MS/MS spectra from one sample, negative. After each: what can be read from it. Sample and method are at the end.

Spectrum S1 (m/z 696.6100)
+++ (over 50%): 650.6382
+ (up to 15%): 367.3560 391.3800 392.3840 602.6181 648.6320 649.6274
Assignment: Best ion formula, uncertain: C43H83ClNO3-. This ion alone may not settle the call. Much of the strong signal is not assigned to this ion. The spectrum may be mixed. Retention time: 14.4 min. CE 25.

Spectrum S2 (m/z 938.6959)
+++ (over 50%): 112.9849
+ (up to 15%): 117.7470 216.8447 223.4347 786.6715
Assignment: Best ion formula, uncertain: C51H97NNaO12-. This ion alone may not settle the call. Retention time: 14.4 min. CE 25.

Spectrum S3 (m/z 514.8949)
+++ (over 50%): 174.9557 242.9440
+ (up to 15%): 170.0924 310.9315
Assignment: Reads as inorganic or metal-containing ion. Retention time: 14.4 min. CE 25.

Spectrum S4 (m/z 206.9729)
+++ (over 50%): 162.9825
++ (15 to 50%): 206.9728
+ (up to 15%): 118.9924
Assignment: Reads as inorganic or metal-containing ion. Retention time: 14.5 min. CE 25.

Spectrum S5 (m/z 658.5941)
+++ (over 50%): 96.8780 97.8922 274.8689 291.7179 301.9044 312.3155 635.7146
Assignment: Reads as inorganic or metal-containing ion. Retention time: 14.5 min. CE 25.

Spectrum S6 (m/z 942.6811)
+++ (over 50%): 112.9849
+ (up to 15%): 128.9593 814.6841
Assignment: Best ion formula, uncertain: C50H98NNaO11P-. This ion alone may not settle the call. Retention time: 14.5 min. CE 25.

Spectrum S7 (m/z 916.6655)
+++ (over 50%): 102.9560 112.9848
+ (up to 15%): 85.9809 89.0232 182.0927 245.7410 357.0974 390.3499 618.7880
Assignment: Best ion formula, uncertain: C48H96NNaO11P-. This ion alone may not settle the call. Retention time: 14.5 min. CE 25.

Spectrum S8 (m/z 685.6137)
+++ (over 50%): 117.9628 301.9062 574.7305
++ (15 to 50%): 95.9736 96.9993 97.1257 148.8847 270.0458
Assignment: Reads as inorganic or metal-containing ion. Retention time: 14.5 min. CE 25.

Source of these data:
Organism: Homo sapiens
Mass spectrometer: ABI Sciex 6600 TripleTOF
Study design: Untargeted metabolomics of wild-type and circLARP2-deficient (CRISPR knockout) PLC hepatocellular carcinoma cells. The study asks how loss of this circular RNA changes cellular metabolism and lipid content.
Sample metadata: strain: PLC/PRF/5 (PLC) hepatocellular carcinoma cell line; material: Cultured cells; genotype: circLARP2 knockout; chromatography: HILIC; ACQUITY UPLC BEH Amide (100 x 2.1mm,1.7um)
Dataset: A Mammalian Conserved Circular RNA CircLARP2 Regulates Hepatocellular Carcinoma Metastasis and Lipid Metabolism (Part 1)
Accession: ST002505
